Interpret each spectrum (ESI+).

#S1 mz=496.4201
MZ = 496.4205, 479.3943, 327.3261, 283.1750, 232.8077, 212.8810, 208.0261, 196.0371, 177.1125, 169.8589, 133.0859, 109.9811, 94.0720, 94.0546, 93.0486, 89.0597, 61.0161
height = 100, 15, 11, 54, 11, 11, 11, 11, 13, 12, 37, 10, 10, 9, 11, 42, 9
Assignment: C26H58NO7+; most likely C26H54O7 as [M+NH4]+. No structure assigned. This scan alone may not settle the call. Confidence 0.85. Elutes at 26.8 min. CE 21.
Candidates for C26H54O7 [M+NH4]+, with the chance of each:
  3,6,9,12,15,18-Hexaoxadotriacontan-1-ol, CCCCCCCCCCCCCCOCCOCCOCCOCCOCCOCCO, p=0.28
  CCCCCCCCCCCCC(C)OCCOCCOCCOCCOCCOCCO (in silico), p=0.05
  not listed, p=0.67

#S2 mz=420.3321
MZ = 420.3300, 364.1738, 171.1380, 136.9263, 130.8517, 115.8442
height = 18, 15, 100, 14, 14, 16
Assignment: Best ion formula, uncertain: C22H46NO6+. Confidence 0.55. Elutes at 26.8 min. CE 21.
Candidates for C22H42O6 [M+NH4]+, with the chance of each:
  Triethylene glycol bis(2-ethylhexanoate), CCCCC(CC)C(=O)OCCOCCOCCOC(=O)C(CC)CCCC, p=0.14
  not listed, p=0.86

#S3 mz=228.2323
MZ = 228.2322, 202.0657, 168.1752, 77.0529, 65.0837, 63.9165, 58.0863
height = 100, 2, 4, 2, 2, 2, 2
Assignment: C14H30NO+; most likely C14H29NO as [M+H]+. No structure assigned. Elutes at 26.9 min. CE 21.

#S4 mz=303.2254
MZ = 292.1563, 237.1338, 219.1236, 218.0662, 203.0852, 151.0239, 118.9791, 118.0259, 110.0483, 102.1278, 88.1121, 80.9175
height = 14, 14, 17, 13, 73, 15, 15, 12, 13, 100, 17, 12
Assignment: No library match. No confident formula. Elutes at 26.9 min. CE 21.

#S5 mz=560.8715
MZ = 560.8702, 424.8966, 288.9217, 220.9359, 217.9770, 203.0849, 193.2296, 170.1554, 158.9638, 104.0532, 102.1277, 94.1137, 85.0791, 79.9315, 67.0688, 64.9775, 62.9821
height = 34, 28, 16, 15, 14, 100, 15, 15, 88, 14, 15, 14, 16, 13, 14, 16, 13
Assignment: Reads as inorganic or metal-containing ion. This scan alone may not settle the call. Confidence 0.78. Elutes at 26.9 min. CE 21.

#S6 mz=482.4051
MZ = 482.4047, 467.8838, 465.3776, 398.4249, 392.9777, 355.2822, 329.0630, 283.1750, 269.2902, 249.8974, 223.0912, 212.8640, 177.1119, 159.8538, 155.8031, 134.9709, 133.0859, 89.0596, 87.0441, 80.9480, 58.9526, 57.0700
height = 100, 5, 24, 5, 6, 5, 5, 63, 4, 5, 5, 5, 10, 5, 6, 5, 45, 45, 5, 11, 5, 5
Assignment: C25H56NO7+; most likely C25H52O7 as [M+NH4]+. No structure assigned. Likely class: Organooxygen compounds. Confidence 0.89. Elutes at 26.9 min. CE 21.
Candidates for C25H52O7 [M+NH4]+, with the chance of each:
  CCCCCCCCCCCCCOCCOCCOCCOCCOCCOCCO, p=0.22
  CCCCCCCCCCCC(C)OCCOCCOCCOCCOCCOCCO (in silico), p=0.10
  not listed, p=0.68

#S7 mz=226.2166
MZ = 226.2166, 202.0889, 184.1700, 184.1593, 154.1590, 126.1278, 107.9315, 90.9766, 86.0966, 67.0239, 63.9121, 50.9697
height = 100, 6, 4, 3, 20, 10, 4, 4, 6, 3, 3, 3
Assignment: Ion formula C14H28NO+; adduct and structure open. This scan alone may not settle the call. Confidence 0.97. Elutes at 26.9 min. CE 21.

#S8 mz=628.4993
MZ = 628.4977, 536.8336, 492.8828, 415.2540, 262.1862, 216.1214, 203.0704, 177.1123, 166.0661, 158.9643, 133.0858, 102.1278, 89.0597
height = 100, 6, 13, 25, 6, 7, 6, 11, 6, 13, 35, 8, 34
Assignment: Best ion formula, uncertain: C32H70NO10+. Confidence 0.71. Elutes at 26.9 min. CE 21.

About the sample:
Source: Homo sapiens; human cytomegalovirus
Acquired on: Thermo Orbitrap Exploris 240
Time: 72 hours post infection
Strain: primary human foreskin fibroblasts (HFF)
Method: positive mode, reversed phase C18
Treatment: HCMV infection with vehicle (water)
Material: cultured primary fibroblast cells
Sample: dna synthesis inhibtor: H20 Time
Project: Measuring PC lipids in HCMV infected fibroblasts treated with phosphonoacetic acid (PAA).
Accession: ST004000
